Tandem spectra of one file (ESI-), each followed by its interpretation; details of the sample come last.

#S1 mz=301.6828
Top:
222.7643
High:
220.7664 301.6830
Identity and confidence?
Likely inorganic or metal-containing ion. Observed at 9.0 min. CE 35.

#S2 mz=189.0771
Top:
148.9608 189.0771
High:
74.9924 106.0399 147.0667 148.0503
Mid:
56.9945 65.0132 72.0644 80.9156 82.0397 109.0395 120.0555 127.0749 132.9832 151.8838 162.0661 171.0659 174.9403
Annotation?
Precursor loses HCN to 162.0661, C2H2O to 147.0667. Fragments with one fitting formula: 147.0667 C6H11O4-. Formula: undetermined. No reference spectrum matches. Observed at 9.2 min. CE 35.

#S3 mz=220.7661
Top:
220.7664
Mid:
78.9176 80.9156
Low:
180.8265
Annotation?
Likely inorganic or metal-containing ion. Observed at 8.9 min. CE 35.

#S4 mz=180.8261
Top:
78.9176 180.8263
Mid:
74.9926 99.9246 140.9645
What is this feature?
Likely inorganic or metal-containing ion. Observed at 9.1 min. CE 35.

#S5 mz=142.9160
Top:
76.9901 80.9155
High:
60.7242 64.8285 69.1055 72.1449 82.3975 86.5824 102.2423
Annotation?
Likely inorganic or metal-containing ion. A better scan would help confirm this. Observed at 9.1 min. CE 35.

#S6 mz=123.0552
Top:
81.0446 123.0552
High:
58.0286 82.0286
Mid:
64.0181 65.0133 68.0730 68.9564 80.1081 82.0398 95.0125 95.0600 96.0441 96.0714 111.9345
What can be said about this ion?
Precursor loses HCN to 96.0441, C2H2O to 81.0446. Formula: undetermined. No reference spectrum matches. Observed at 8.9 min. CE 35.

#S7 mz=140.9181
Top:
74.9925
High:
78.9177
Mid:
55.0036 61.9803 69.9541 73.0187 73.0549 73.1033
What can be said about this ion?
Likely inorganic or metal-containing ion. A better scan would help confirm this. Observed at 9.1 min. CE 35.

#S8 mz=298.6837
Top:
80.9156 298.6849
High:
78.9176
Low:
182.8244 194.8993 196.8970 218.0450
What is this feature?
Likely inorganic or metal-containing ion. Observed at 8.9 min. CE 35.

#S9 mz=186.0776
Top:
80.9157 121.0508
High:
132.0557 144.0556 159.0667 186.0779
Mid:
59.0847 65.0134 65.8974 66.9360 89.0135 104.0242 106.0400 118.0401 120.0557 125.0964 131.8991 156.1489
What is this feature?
Precursor loses HCN to 159.0667. Fragments with one fitting formula: 159.0667 C7H11O4-. Formula: undetermined. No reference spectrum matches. Observed at 9.0 min. CE 35.

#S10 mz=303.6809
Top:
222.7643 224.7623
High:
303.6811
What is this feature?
Likely inorganic or metal-containing ion. Observed at 9.2 min. CE 35.

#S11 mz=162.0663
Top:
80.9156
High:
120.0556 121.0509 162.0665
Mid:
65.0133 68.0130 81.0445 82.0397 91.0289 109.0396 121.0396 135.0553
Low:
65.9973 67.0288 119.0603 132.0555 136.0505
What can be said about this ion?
Precursor loses C2H2O to 120.0556. Fragments with one fitting formula: 121.0509 C4H9O4-. Formula: undetermined. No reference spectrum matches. Observed at 9.2 min. CE 35.

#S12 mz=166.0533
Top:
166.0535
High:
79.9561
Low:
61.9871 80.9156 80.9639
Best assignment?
Likely inorganic or metal-containing ion. Observed at 9.0 min. CE 35.

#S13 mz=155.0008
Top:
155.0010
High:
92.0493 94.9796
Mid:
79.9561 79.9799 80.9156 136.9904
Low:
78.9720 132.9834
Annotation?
Likely inorganic or metal-containing ion. Observed at 9.0 min. CE 35.

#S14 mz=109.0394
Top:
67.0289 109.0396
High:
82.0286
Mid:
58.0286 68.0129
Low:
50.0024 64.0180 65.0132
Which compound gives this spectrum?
Precursor loses HCN to 82.0286, C2H2O to 67.0289. Formula: undetermined. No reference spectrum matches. Observed at 9.1 min. CE 35.

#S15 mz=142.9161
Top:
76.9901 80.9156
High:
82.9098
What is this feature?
Likely inorganic or metal-containing ion. A better scan would help confirm this. Observed at 8.9 min. CE 35.

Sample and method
Acquired on: Q Exactive
Dose: 90 nM
Method: HILIC negative mode DDA
Setting: Puget Sound seawater, 8 m depth, summer
Time: 12 hours
Latitude and longitude as deposited: 48.15 N, 123.01 W
Treatment: 13C7,15N-labelled homarine
Material: marine particulate matter on filter
Dataset: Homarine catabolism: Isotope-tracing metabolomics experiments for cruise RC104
